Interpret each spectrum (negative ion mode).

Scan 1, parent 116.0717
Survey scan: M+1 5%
59.014 : 4 C2H3O2- loss of C3H7N, 89.014 : 3, 116.072 : 100 precursor
Annotation: Ion formula C5H10NO2-; adduct and structure open. This scan alone may not settle the call. Elutes at 1.2 min. Collision energy 40.

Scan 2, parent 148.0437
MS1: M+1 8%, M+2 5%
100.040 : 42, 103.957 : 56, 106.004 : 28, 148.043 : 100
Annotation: Ion formula C5H10NO2S-; adduct and structure open. Elutes at 1.3 min. Collision energy 40.

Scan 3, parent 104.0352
59.014 : 4 C2H3O2- loss of CH3NO, 72.009 : 65 C2H2NO2- loss of CH4O, 74.025 : 100 C2H4NO2- loss of CH2O, 104.035 : 62 precursor
Annotation: Tentatively SERINE, NC(CO)C(=O)O or a related isomer (C3H7NO3, [M-H]-). Class: Carboxylic acids and derivatives. Elutes at 1.3 min. Collision energy 40.
Candidates for C3H7NO3 [M-H]-, with the chance of each: SERINE, NC(CO)C(=O)O: 0.44; something else: 0.56

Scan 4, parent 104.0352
72.009 : 94 C2H2NO2- loss of CH4O, 74.025 : 100 C2H4NO2- loss of CH2O, 81.950 : 5, 104.035 : 67 precursor
Annotation: Tentatively SERINE, NC(CO)C(=O)O or a related isomer (C3H7NO3, [M-H]-). Class: Carboxylic acids and derivatives. Elutes at 1.5 min. Collision energy 40.
Candidates for C3H7NO3 [M-H]-, with the chance of each: SERINE, NC(CO)C(=O)O: 0.48; 2,3-dihydroxypropanamide, NC(=O)C(O)CO: 0.10; something else: 0.42

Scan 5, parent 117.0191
59.013 : 58 C2H3O2- loss of C2H2O2, 69.099 : 14, 71.050 : 16, 73.029 : 100 C3H5O2- loss of CO2, 74.025 : 14, 99.925 : 44, 117.019 : 31 precursor
Annotation: Ion formula C4H5O4-; adduct and structure open. This scan alone may not settle the call. The spectrum may be mixed. Elutes at 1.6 min. Collision energy 40.

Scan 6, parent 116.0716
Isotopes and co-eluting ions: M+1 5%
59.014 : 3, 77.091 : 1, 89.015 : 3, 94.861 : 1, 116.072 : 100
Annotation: Ion formula C5H10NO2-; adduct and structure open. Elutes at 1.6 min. Collision energy 40.

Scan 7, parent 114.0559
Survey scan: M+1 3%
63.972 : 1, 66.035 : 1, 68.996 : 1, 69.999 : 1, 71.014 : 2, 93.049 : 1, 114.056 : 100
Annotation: Ion C5H8NO2-, likely [M-H]- of C5H9NO2; structure open. Elutes at 1.6 min. Collision energy 40.

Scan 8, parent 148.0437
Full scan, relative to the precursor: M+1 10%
91.876 : 21, 100.040 : 68 C4H6NO2- loss of CH4S, 103.957 : 25, 106.005 : 22, 148.043 : 100 precursor
Annotation: Ion C5H10NO2S-, likely [M-H]- of C5H11NO2S; structure open. Elutes at 1.7 min. Collision energy 40.
Candidates for C5H11NO2S [M-H]-, with the chance of each: Methionine, CSCCC(N)C(=O)O: 0.36; something else: 0.64

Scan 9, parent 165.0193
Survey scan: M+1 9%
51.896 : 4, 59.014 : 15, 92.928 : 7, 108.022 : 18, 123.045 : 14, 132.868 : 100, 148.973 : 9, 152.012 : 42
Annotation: Ion C8H5O4-, likely [M-H]- of C8H6O4; structure open. Much of the strong signal is not assigned to this ion. Elutes at 1.7 min. Collision energy 40.

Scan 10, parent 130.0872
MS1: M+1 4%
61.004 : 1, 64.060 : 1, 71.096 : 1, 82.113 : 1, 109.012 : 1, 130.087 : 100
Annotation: Best ion formula, uncertain: C6H12NO2-. Elutes at 1.8 min. Collision energy 40.

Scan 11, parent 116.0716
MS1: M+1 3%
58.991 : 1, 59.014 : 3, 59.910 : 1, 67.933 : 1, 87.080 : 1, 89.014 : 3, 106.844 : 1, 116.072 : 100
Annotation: Ion formula C5H10NO2-; adduct and structure open. Elutes at 1.8 min. Collision energy 40.

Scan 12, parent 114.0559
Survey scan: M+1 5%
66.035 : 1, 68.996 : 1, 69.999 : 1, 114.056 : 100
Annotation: Likely Proline, O=C(O)C1CCCN1 (C5H9NO2, [M-H]-). Elutes at 1.8 min. Collision energy 40.

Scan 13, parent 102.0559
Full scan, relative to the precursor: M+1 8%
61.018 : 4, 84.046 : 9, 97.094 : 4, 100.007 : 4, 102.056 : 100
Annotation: Ion C4H8NO2-, likely [M-H]- of C4H9NO2; structure open. Elutes at 1.9 min. Collision energy 40.

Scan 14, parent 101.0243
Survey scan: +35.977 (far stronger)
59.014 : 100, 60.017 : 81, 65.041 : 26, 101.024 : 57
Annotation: Ion formula C4H5O3-; adduct and structure open. Elutes at 2.0 min. Collision energy 40.

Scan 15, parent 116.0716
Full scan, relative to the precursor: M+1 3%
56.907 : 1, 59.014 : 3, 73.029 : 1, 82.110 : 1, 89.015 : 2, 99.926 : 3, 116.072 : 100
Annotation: Best ion formula, uncertain: C5H10NO2-. Elutes at 2.0 min. Collision energy 40.

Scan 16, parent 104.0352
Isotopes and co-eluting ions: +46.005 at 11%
59.013 : 4 C2H3O2- loss of CH3NO, 72.009 : 73 C2H2NO2- loss of CH4O, 74.025 : 100 C2H4NO2- loss of CH2O, 104.035 : 76 precursor
Annotation: Tentatively SERINE, NC(CO)C(=O)O or a related isomer (C3H7NO3, [M-H]-). Class: Carboxylic acids and derivatives. Elutes at 2.1 min. Collision energy 40.
Candidates for C3H7NO3 [M-H]-, with the chance of each: SERINE, NC(CO)C(=O)O: 0.44; something else: 0.56

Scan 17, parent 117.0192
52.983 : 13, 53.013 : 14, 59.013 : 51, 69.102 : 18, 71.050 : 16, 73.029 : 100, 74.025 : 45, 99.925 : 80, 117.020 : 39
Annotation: Ion formula C4H5O4-; adduct and structure open. This scan alone may not settle the call. The spectrum may be mixed. Elutes at 2.1 min. Collision energy 40.

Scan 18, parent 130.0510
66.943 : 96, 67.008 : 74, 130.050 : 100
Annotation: Ion formula C5H8NO3-; adduct and structure open. This scan alone may not settle the call. The spectrum may be mixed. Elutes at 2.2 min. Collision energy 40.

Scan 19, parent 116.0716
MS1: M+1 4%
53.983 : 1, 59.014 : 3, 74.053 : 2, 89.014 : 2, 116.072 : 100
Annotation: Ion formula C5H10NO2-; adduct and structure open. Elutes at 2.2 min. Collision energy 40.

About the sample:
Organism listed for the study: Homo sapiens
Acquired on: Thermo Q Exactive Plus Orbitrap
This injection: chromatography: HILIC; Water''s Xbridge amide (100 x 3mm, 3.5 um); material: Brain
Dataset: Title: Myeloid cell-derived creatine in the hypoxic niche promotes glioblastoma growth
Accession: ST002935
